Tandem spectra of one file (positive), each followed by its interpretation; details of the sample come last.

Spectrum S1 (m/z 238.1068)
96.0802 5 C6H10N+ (loss of C6H6O4)
97.0755 5
105.0655 3
119.0777 3
120.0817 6 C8H10N+ (loss of C4H6O4)
132.0811 11 C9H10N+ (loss of C3H6O4)
146.0554 4
156.0813 3
161.1087 4
166.0649 3
166.0844 7 C9H12NO2+ (loss of C3H4O2)
178.0869 4 C10H12NO2+ (loss of C2H4O2)
185.1562 4
192.1012 100 C11H14NO2+ (loss of CH2O2)
193.0848 6 C11H13O3+ (loss of CH3NO)
193.1075 14
211.0620 4
238.1081 66 C12H16NO4+ (precursor)
Annotation: Tentatively N-lactoyl-phenylalanine, CC(O)C(=O)NC(Cc1ccccc1)C(=O)O or a related isomer (C12H15NO4, [M+H]+). Likely class: Carboxylic acids and derivatives. (p = 0.59). RT 1.3 min.
Candidates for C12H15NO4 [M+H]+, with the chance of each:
0.15 N-lactoyl-phenylalanine, CC(O)C(=O)NC(Cc1ccccc1)C(=O)O
0.06 3-hydroxypropionyl phenylalanine, O=C(CCO)NC(Cc1ccccc1)C(=O)O
0.79 none of these

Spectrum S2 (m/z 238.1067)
86.0997 7
120.0612 5
120.0832 6
121.0893 3
132.0792 9 C9H10N+ (loss of C3H6O4)
133.0762 4
151.0144 4
159.0654 4 C7H11O4+ (loss of C5H5N)
161.0495 4
175.1198 12
178.0862 9 C10H12NO2+ (loss of C2H4O2)
191.9649 4
192.1008 100 C11H14NO2+ (loss of CH2O2)
193.1022 7
193.1330 9
215.1250 4
219.0726 4
238.1060 81 C12H16NO4+ (precursor)
Annotation: C12H16NO4+; most likely C12H15NO4 as [M+H]+. No structure assigned. Likely class: Carboxylic acids and derivatives. (p = 0.84). RT 1.3 min.

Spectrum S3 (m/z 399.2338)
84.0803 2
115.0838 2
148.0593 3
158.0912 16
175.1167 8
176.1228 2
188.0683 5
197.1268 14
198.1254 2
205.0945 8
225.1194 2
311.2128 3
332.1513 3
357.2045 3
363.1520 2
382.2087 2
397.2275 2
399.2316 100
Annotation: Losses from the precursor: NH3 to 382.2087. Small ions: 84.0803 C5H10N+. Ranked ion formulas (unconfirmed): C22H31N4O3+ (score 0.13, explains 77%). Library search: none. RT 1.1 min.

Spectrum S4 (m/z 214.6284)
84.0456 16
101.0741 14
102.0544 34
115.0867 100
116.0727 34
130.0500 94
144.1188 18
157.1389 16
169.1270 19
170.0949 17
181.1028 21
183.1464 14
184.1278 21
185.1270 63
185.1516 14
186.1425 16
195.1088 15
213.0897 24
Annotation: No confident formula. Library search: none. RT 1.2 min.

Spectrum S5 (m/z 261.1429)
86.0975 11 C5H12N+ (loss of C6H9NO5)
101.1081 9 C5H13N2+ (loss of C6H8O5)
130.0495 12 C5H8NO3+ (loss of C6H13NO2)
132.1002 17 C6H14NO2+ (loss of C5H7NO3)
147.1080 13
157.1333 41 C8H17N2O+ (loss of C3H4O4)
159.0902 9 C10H11N2+ (loss of CH10O5)
167.0792 36
185.1261 34 C9H17N2O2+ (loss of C2H4O3)
195.0759 12 C9H11N2O3+ (loss of C2H10O2)
213.0882 17 C9H13N2O4+ (loss of C2H8O)
215.0849 17
227.1060 9
243.0799 16
243.1404 11
244.1646 61
245.0801 9
261.1429 100 C11H21N2O5+ (precursor)
Annotation: C11H21N2O5+; most likely C11H20N2O5 as [M+H]+. No structure assigned. Likely class: Carboxylic acids and derivatives. (p = 0.94). RT 1.4 min.

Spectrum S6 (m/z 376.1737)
86.0969 19 C5H12N+
132.1015 68 C6H14NO2+
181.0584 22
188.0684 19
199.0705 39 C8H11N2O4+ (loss of C7H15NO4)
217.0804 28 C8H13N2O5+ (loss of C7H13NO3)
229.1511 28
233.1274 23 C13H17N2O2+ (loss of C2H9NO6)
239.1348 31
244.0905 16 C9H14N3O5+ (loss of C6H12O3)
245.0737 100 C9H13N2O6+ (loss of C6H13NO2)
247.1321 28
261.1223 51 C14H17N2O3+ (loss of CH9NO5)
312.1536 32 C14H22N3O5+ (loss of CH2O2 + H2O)
312.1917 40
341.1727 25
358.1617 74 C15H24N3O7+ (loss of H2O)
359.1725 26
Annotation: Tentative composition C15H26N3O8+. This scan alone may not settle the call. (p = 0.54). RT 1.1 min.

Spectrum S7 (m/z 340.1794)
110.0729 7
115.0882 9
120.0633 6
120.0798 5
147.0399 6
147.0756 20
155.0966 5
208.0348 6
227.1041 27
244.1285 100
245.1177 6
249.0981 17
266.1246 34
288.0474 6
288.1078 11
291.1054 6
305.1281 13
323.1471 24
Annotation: Tentative composition C18H22N5O2+. This scan alone may not settle the call. Some main peaks are unassigned, so the spectrum may be mixed. RT 1.2 min.

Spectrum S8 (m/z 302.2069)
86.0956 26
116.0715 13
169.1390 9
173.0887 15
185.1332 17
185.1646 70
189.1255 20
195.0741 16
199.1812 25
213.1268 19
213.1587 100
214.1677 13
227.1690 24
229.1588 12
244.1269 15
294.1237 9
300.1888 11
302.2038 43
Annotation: Small ions: 116.0715 C5H10NO2+, 86.0956 C5H12N+. Often a marker: 86.0956 (leucine or isoleucine immonium); isomers are possible. Ranked ion formulas (unconfirmed): C14H28N3O4+ (score 0.15, explains 67%). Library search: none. RT 1.4 min.

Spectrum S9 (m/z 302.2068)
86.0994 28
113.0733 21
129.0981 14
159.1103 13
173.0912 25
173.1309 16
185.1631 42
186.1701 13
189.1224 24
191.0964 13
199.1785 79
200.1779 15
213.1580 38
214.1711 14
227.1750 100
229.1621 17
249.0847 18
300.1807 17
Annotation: Losses from the precursor: C2H5NO2 to 227.1750. Ranked ion formulas (unconfirmed): C14H28N3O4+ (score 0.16, explains 54%). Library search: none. RT 1.3 min.

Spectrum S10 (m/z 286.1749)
84.0827 9
90.0572 10
116.0704 82 C5H10NO2+ (loss of C8H14N2O2)
127.0910 10
129.1015 33 C6H13N2O+ (loss of C7H11NO3)
137.0714 12 C7H9N2O+ (loss of C6H15NO3)
143.1153 13
171.1130 35 C8H15N2O2+ (loss of C5H9NO2)
173.0895 26
175.1050 10
185.1675 12
197.1360 12
211.1081 12 C10H15N2O3+ (loss of C3H9NO)
229.1338 12
229.1572 13
243.1068 10
268.1728 15
286.1741 100 C13H24N3O4+ (precursor)
Annotation: C13H24N3O4+; most likely C13H23N3O4 as [M+H]+. No structure assigned. (p = 0.83). RT 1.4 min.
Candidates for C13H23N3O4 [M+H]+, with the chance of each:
0.21 CC(C)CC(N)C(=O)NCC(=O)N1CCCC1C(=O)O
0.10 Ile-Gly-Pro, CCC(C)C(N)C(=O)NCC(=O)N1CCCC1C(=O)O
0.09 Gly-Leu-Pro, CC(C)CC(NC(=O)CN)C(=O)N1CCCC1C(=O)O
0.06 Gly-Ile-Pro, CCC(C)C(NC(=O)CN)C(=O)N1CCCC1C(=O)O
0.54 none of these

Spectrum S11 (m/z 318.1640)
86.0975 16 C5H12N+
132.1024 25 C6H14NO2+ (loss of C7H10N2O4)
133.0601 16 C4H9N2O3+ (loss of C9H15NO3)
159.0781 31
173.1282 27 C8H17N2O2+ (loss of C5H7NO4)
187.0688 100 C7H11N2O4+ (loss of C6H13NO2)
188.0706 15
189.1237 16 C8H17N2O3+ (loss of C5H7NO3)
201.1212 39 C9H17N2O3+ (loss of C4H7NO3)
211.1110 23
217.1348 44
229.1132 30
230.1181 15
245.1314 19
282.1436 19 C13H20N3O4+ (loss of 2 H2O)
300.1538 18 C13H22N3O5+ (loss of H2O)
316.1852 36
318.1685 41 C13H24N3O6+ (precursor)
Annotation: Tentative composition C13H24N3O6+. This scan alone may not settle the call. (p = 0.72). RT 1.2 min.
Candidates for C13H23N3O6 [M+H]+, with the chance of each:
0.11 Glu-Gly-Ile, CCC(C)C(NC(=O)CNC(=O)C(N)CCC(=O)O)C(=O)O
0.03 Glu-Gly-Leu, CC(C)CC(NC(=O)CNC(=O)C(N)CCC(=O)O)C(=O)O
0.86 none of these

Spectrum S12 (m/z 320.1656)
86.0971 8 C5H12N+
159.0776 9 C6H11N2O3+ (loss of C7H15NOS)
172.1118 42 C12H14N+ (loss of CH12N2O4S)
173.1270 33 C8H17N2O2+ (loss of C5H9NO2S)
185.1676 7
187.0690 8 C7H11N2O4+ (loss of C6H15NS)
189.1260 19
201.1220 22 C9H17N2O3+ (loss of C4H9NOS)
217.1345 100
218.1379 14
219.1473 14 C13H19N2O+ (loss of H7NO3S)
244.1651 9 C11H22N3O3+ (loss of C2H4OS)
245.1314 76 C11H21N2O2S+ (loss of C2H5NO2)
247.1424 17
264.0841 8
302.1754 10
318.1671 13
320.1634 49 C13H26N3O4S+ (precursor)
Annotation: C13H26N3O4S+; most likely C13H25N3O4S as [M+H]+. No structure assigned. Likely class: Carboxylic acids and derivatives. This scan alone may not settle the call. (p = 0.92). RT 1.4 min.
Candidates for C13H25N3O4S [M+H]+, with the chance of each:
0.10 Met-Leu-Gly, CSCCC(N)C(=O)NC(CC(C)C)C(=O)NCC(=O)O
0.10 Met-Ile-Gly, CCC(C)C(NC(=O)C(N)CCSC)C(=O)NCC(=O)O
0.80 none of these

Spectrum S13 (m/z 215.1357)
86.0596 3 C4H8NO+ (loss of C6H11NO2)
86.0971 4 C5H12N+ (loss of C5H7NO3)
115.0897 6
116.0874 3
119.0540 4
129.0996 3
130.0487 30 C5H8NO3+ (loss of C5H11N)
147.0803 5
157.1343 15 C8H17N2O+ (loss of C2H2O2)
158.1300 5
166.1303 3
169.1344 16 C9H17N2O+ (loss of CH2O2)
184.1193 4
185.1311 14
187.1195 4
187.1449 4 C9H19N2O2+ (loss of CO)
197.1238 11
215.1385 100 C10H19N2O3+ (precursor)
Annotation: Tentative composition C10H19N2O3+. This scan alone may not settle the call. (p = 0.82). RT 1.2 min.

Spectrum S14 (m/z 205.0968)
86.0964 3
100.0577 3
135.9253 3
144.0795 3
146.0555 19
153.1111 4
156.0958 2
157.0977 2
159.0583 3
159.0924 5 C10H11N2+ tryptophan immonium
170.0212 2
170.0598 3
185.1248 3
188.0694 100 C11H10NO2+ (loss of NH3)
189.0696 19
198.1175 3
203.0502 3
205.0979 24 C11H13N2O2+ (precursor)
Annotation: Likely Tryptophan, NC(Cc1c[nH]c2ccccc12)C(=O)O (C11H12N2O2, [M+H]+). Likely class: Indoles and derivatives. This scan alone may not settle the call. (p = 0.72). RT 1.4 min.
Candidates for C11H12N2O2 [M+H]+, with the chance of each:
0.72 Tryptophan, NC(Cc1c[nH]c2ccccc12)C(=O)O
0.28 none of these

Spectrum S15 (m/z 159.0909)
117.0524 3
130.0661 2 C9H8N+ (loss of CH3N)
132.0413 2
132.0795 13 C9H10N+ (loss of HCN)
142.0584 1
159.0911 100 C10H11N2+ (precursor)
Annotation: C10H11N2+; most likely C10H10N2 as [M+H]+. No structure assigned. (p = 0.78). RT 1.1 min.
Candidates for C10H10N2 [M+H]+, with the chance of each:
0.14 1,2,3,4-tetrahydropyrrolo[2,3-b]indole, c1ccc2c3c([nH]c2c1)NCC3
0.86 none of these

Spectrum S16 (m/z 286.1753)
86.0969 15 C5H12N+
116.0706 100 C5H10NO2+ (loss of C8H14N2O2)
117.0749 9
128.0748 7
129.0992 11
143.1171 11 C7H15N2O+ (loss of C6H9NO3)
155.0842 11 C12H11+ (loss of CH13N3O4)
169.1323 21 C9H17N2O+ (loss of C4H7NO3)
171.1121 32 C8H15N2O2+ (loss of C5H9NO2)
173.0885 33
185.1071 7 C12H13N2+ (loss of CH11NO4)
197.1278 15 C10H17N2O2+ (loss of C3H7NO2)
211.1026 16
212.1136 12
229.1563 25 C11H21N2O3+ (loss of C2H3NO)
242.1831 9 C12H24N3O2+ (loss of CO2)
244.1676 10 C11H22N3O3+ (loss of C2H2O)
286.1758 89 C13H24N3O4+ (precursor)
Annotation: C13H24N3O4+; most likely C13H23N3O4 as [M+H]+. No structure assigned. (p = 0.86). RT 1.4 min.
Candidates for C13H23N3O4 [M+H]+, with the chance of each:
0.31 CC(C)CC(N)C(=O)NCC(=O)N1CCCC1C(=O)O
0.13 Ile-Gly-Pro, CCC(C)C(N)C(=O)NCC(=O)N1CCCC1C(=O)O
0.06 Gly-Ile-Pro, CCC(C)C(NC(=O)CN)C(=O)N1CCCC1C(=O)O
0.06 Gly-Leu-Pro, CC(C)CC(NC(=O)CN)C(=O)N1CCCC1C(=O)O
0.44 none of these

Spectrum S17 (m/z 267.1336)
110.0712 12
120.0818 19 C8H10N+ (loss of C5H9NO4)
124.0966 9
125.0721 11 C6H9N2O+ (loss of C7H10O3)
129.1017 18 C6H13N2O+ (loss of C7H6O3)
130.0690 10
132.0987 11
151.0836 10
159.1118 11 C7H15N2O2+ (loss of C6H4O2)
166.0205 10
166.0844 66 C9H12NO2+ (loss of C4H7NO2)
178.1359 14
189.0649 23 C10H9N2O2+ (loss of C3H10O2)
203.0655 9
226.1580 13
244.1250 14
245.1630 12
267.1347 100 C13H19N2O4+ (precursor)
Annotation: Tentatively H-Thr-Phe-OH, CC(O)C(N)C(=O)NC(Cc1ccccc1)C(=O)O or a related isomer (C13H18N2O4, [M+H]+). This scan alone may not settle the call. (p = 0.69). RT 1.0 min.
Candidates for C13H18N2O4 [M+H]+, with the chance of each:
0.27 H-Thr-Phe-OH, CC(O)C(N)C(=O)NC(Cc1ccccc1)C(=O)O
0.73 none of these

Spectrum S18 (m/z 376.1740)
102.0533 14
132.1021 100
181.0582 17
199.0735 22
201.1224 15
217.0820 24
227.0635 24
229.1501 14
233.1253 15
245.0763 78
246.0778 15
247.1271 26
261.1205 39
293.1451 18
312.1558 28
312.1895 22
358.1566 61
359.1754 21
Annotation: Losses from the precursor: CH2O2 + H2O to 312.1558. Small ions: 102.0533 C4H8NO2+. No confident formula. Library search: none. RT 1.0 min.

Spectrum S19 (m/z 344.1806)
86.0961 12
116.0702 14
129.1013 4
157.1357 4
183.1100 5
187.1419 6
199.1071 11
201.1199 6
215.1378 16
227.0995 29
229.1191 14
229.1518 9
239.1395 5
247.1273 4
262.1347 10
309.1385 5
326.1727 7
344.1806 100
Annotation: Losses from the precursor: H2O to 326.1727, C5H7NO3 to 215.1378. Small ions: 116.0702 C5H10NO2+, 86.0961 C5H12N+. Often a marker: 86.0961 (leucine or isoleucine immonium); isomers are possible. No confident formula. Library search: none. RT 1.2 min.

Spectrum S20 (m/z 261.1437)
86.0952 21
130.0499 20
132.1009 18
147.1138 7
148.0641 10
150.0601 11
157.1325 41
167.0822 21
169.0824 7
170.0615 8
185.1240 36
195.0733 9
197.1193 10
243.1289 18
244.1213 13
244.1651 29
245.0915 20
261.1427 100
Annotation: Ion formula C11H21N2O5+; adduct and structure open. This scan alone may not settle the call. RT 1.2 min.

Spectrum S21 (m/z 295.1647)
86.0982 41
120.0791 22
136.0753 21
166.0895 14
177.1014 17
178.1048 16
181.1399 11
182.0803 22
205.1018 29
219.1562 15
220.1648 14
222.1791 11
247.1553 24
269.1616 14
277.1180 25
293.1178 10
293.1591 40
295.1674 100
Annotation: Small ions: 86.0982 C5H12N+. Often a marker: 86.0982 (leucine or isoleucine immonium); isomers are possible. No confident formula. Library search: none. RT 1.2 min.

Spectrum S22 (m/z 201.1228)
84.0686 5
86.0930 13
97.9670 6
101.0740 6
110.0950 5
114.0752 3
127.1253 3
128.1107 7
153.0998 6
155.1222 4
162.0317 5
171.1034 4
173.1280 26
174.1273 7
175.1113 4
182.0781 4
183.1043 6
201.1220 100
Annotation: Ion formula C9H17N2O3+; adduct and structure open. This scan alone may not settle the call. RT 1.4 min.

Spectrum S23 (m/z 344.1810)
86.0962 16 C5H12N+
110.0708 11 C5H8N3+
116.0711 17 C5H10NO2+
118.0874 15 C5H12NO2+
129.1033 9 C6H13N2O+
183.1116 12 C9H15N2O2+ (loss of C6H11NO4)
199.1078 14 C9H15N2O3+ (loss of C6H11NO3)
201.1225 17 C9H17N2O3+ (loss of C6H9NO3)
215.1402 10 C10H19N2O3+ (loss of C5H7NO3)
227.1033 39 C10H15N2O4+ (loss of C5H11NO2)
228.1279 6
229.1187 32 C10H17N2O4+ (loss of C5H9NO2)
230.1172 7 C14H16NO2+ (loss of CH10N2O4)
244.1624 6 C11H22N3O3+ (loss of C4H4O3)
247.1286 6 C10H19N2O5+ (loss of C5H7NO)
262.1413 9
328.1876 8
344.1834 100 C15H26N3O6+ (precursor)
Annotation: Tentatively Val-Glu-Pro, CC(C)C(N)C(=O)NC(CCC(=O)O)C(=O)N1CCCC1C(=O)O or a related isomer (C15H25N3O6, [M+H]+). Likely class: Carboxylic acids and derivatives. This scan alone may not settle the call. (p = 0.54). RT 1.0 min.
Candidates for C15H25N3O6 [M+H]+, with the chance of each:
0.54 Val-Glu-Pro, CC(C)C(N)C(=O)NC(CCC(=O)O)C(=O)N1CCCC1C(=O)O
0.05 Glu-Val-Pro, CC(C)C(NC(=O)C(N)CCC(=O)O)C(=O)N1CCCC1C(=O)O
0.41 none of these

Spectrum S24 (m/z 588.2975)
129.1039 10 C6H13N2O+
187.1060 91
188.1129 12 C6H14N5O2+
202.0802 31
244.0910 10
244.1319 10
268.0883 14
285.1191 57
286.1025 22
286.1643 10
303.1289 44
304.1188 13
356.1948 13
359.2654 10
384.1873 36
402.1976 100
403.1948 28
588.2905 74
Annotation: Tentative composition C24H42N7O10+. (p = 0.78). RT 1.2 min.

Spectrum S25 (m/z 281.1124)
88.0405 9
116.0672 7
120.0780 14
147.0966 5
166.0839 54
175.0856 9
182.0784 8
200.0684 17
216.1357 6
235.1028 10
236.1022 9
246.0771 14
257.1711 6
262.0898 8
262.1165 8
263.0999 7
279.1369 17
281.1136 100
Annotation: Ion formula C13H17N2O5+; adduct and structure open. RT 1.3 min.

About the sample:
Acquired on: maXis
Study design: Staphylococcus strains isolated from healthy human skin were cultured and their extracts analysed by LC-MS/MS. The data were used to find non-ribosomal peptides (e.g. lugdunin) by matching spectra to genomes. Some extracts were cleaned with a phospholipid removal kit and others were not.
Material: bacterial culture supernatant extract
Medium: Tryptic Soy Broth
Extract: methanol
Setting: healthy human skin isolate
Run type: medium control
Dataset: Staphylococcus healthy skin isolates
Accession: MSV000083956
